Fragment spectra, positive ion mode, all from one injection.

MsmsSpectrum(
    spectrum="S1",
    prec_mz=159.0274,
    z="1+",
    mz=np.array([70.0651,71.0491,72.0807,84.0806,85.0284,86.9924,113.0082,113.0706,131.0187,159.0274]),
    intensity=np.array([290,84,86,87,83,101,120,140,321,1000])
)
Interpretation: Tentative composition C5H4N4NaO+. Another ion of the same compound would help confirm this. It comes off at 24 s.

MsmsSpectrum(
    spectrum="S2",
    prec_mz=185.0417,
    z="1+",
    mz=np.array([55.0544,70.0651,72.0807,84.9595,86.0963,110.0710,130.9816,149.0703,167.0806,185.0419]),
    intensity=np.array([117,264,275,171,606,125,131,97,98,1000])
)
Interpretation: Small ions: 55.0544 C4H7+. No confident formula. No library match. It comes off at 28 s.

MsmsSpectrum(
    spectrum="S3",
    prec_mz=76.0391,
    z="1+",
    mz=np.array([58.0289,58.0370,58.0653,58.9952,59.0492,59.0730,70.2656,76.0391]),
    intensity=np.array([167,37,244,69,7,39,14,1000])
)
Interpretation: The ion is C2H6NO2+. It comes off at 36 s.

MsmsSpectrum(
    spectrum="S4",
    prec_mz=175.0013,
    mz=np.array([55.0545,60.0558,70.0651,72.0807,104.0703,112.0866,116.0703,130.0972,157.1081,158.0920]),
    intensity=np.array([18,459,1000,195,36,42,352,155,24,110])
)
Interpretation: No confident formula. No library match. It comes off at 25 s.

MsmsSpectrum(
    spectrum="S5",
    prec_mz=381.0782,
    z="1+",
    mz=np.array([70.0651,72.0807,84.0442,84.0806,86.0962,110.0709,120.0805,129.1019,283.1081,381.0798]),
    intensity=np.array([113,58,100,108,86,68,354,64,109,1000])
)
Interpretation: Small ions: 129.1019 C6H13N2O+, 120.0805 C8H10N+, 110.0709 C5H8N3+, 86.0962 C5H12N+, 84.0806 C5H10N+, 84.0442 C4H6NO+, 72.0807 C4H10N+, 70.0651 C4H8N+. Commonly read as 120.0805 (phenylalanine immonium), 110.0709 (histidine immonium), 86.0962 (leucine or isoleucine immonium), though other structures fit. No confident formula. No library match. It comes off at 38 s.

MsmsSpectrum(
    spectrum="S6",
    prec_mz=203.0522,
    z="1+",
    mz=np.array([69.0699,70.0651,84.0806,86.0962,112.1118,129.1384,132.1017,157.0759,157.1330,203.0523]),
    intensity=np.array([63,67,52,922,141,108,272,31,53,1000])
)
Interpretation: No confident formula. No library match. It comes off at 26 s.

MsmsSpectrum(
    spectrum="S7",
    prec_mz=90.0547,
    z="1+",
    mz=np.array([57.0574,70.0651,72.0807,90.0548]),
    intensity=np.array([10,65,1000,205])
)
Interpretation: The ion is C3H8NO2+. Much of the strong signal is not assigned to this ion. It comes off at 21 s.

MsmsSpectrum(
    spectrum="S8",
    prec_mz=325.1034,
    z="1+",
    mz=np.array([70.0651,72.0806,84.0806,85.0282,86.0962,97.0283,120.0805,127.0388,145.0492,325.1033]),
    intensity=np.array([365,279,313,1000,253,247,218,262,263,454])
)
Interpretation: Small ions: 145.0492 C6H9O4+, 127.0388 C6H7O3+, 120.0805 C8H10N+, 97.0283 C5H5O2+, 86.0962 C5H12N+, 85.0282 C4H5O2+, 84.0806 C5H10N+, 72.0806 C4H10N+, 70.0651 C4H8N+. Commonly read as 120.0805 (phenylalanine immonium), 86.0962 (leucine or isoleucine immonium), 84.0806 (lysine or pipecolate immonium), though other structures fit. Formula candidates: C14H17N2O7+, score 0.12. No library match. It comes off at 29 s.

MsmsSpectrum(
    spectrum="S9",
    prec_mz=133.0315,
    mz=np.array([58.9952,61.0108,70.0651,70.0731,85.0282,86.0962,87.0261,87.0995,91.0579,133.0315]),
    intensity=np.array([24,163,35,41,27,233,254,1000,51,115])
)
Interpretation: Mass differences fit CH2O2 to 87.0261. No confident formula. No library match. It comes off at 24 s.

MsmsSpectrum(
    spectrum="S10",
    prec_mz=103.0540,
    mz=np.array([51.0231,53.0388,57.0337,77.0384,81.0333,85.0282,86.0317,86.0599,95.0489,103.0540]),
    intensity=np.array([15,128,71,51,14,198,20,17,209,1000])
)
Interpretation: The ion is C8H7+. It comes off at 31 s.

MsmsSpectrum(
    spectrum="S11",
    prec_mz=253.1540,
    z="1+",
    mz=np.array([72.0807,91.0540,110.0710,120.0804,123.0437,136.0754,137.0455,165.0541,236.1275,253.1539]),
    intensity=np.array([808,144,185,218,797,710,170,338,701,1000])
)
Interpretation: [M+H]+ of C13H20N2O3; best candidate, uncertain: N-(4-aminobutyl)-3-(3,4-dihydroxyphenyl)propanimidic acid, NCCCCNC(=O)CCc1ccc(O)c(O)c1. It comes off at 28 s.
Peaks:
  72.0807: C4H10N+
  91.0540: C7H7+
  120.0804: C8H10N+
  123.0437: C7H7O2+
  136.0754: C8H10NO+
  165.0541: C9H9O3+
  236.1275: C13H18NO3+
  253.1539: C13H21N2O3+ (precursor)
Structure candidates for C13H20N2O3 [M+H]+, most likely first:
  N-(4-aminobutyl)-3-(3,4-dihydroxyphenyl)propanimidic acid, NCCCCNC(=O)CCc1ccc(O)c(O)c1 (53%)
  other (47%)

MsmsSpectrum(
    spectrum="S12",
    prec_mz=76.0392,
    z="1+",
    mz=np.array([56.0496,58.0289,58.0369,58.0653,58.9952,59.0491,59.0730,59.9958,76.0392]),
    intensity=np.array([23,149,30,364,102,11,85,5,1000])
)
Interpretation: The ion is C2H6NO2+. It comes off at 25 s.

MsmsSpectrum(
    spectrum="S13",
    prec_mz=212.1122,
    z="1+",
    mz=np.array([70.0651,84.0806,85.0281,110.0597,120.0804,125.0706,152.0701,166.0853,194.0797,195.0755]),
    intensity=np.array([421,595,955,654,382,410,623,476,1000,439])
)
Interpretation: Tentative composition C7H18NO6+. Class: Organooxygen compounds. It comes off at 32 s.
Peaks:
  85.0281: C4H5O2+

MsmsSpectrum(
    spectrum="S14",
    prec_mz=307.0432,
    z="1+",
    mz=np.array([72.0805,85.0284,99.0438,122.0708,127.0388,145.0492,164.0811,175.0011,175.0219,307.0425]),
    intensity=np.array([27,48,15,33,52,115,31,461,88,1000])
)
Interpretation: Likely Inosine, O=c1nc[nH]c2c1ncn2C1OC(CO)C(O)C1O (C10H12N4O5, [M+K]+). Another ion of the same compound would help confirm this. It comes off at 28 s.
Peaks:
  72.0805: C4H10N+
  85.0284: C4H5O2+
  122.0708: C6H8N3+
  127.0388: C6H7O3+
  164.0811: C8H10N3O+
  175.0011: C5H4KN4O+
  307.0425: C10H12KN4O5+ (precursor)

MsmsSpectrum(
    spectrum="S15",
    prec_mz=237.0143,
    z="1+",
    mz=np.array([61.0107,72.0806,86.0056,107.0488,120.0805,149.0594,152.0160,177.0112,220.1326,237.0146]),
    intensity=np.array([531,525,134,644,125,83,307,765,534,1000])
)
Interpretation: [M+H]+ of C10H8N2OS2; best candidate, uncertain: 2-(4,5-dihydro-1,3-thiazol-2-yl)-1,3-benzothiazol-6-ol, Oc1ccc2nc(C3=NCCS3)sc2c1. It comes off at 34 s.
Peaks:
  61.0107: C2H5S+
  86.0056: C3H4NS+
  107.0488: C7H7O+
  152.0160: C7H6NOS+
  177.0112: C8H5N2OS+
  237.0146: C10H9N2OS2+ (precursor)
Structure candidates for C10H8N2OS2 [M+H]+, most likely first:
  2-(4,5-dihydro-1,3-thiazol-2-yl)-1,3-benzothiazol-6-ol, Oc1ccc2nc(C3=NCCS3)sc2c1 (51%)
  2-(4,5-dihydro-1,3-thiazol-2-yl)-1,2-benzothiazol-3-one, O=c1c2ccccc2sn1C1=NCCS1 (7%)
  2-(4,5-dihydro-1,3-thiazol-2-yl)-1,3-benzothiazol-4-ol, Oc1cccc2sc(C3=NCCS3)nc12 (3%)
  other (39%)

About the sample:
Sample origin: Mus musculus
Acquired on: Q Exactive
Run details: stomach position: right; time: 12 days; material: stomach tissue; health: Chagas disease (infected); method: C8 reverse phase, positive ESI, Q Exactive Plus, ddMS2
Dataset: Mice GIMap Stomach Positive
MassIVE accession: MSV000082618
